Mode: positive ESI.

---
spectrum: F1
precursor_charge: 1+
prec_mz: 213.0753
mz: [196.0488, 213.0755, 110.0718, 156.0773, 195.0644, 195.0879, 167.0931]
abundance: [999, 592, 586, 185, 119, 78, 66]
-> Likely formula C6H14N4O2 ([M+K]+, ion C6H14KN4O2+). Another ion of the same compound would help confirm this. RT 0.6 min.
Peaks:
110.0718 C5H8N3+
156.0773 C6H10N3O2+ (H4KN lost)
195.0644 C6H12KN4O+ (H2O lost)
196.0488 C6H11KN3O2+ (NH3 lost)
213.0755 C6H14KN4O2+ precursor

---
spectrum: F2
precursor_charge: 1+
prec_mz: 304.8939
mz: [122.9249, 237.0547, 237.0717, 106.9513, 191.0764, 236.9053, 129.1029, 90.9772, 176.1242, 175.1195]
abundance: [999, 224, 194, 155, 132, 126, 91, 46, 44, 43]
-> Reads as inorganic or metal-containing ion. RT 0.6 min.

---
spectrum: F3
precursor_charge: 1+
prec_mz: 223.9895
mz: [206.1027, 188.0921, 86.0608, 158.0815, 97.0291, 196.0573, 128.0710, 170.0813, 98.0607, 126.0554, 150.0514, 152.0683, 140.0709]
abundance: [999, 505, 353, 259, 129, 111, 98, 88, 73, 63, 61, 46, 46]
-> Reads as inorganic or metal-containing ion. A better scan would help confirm this. RT 0.5 min.

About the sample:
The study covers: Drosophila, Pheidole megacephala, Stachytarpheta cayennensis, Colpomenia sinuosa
Mass spectrometer: Q Exactive
Latitude and longitude as deposited: 21.64 N, 158.06 W
Extract: methanol-water (4:1)
Material: insect
Method: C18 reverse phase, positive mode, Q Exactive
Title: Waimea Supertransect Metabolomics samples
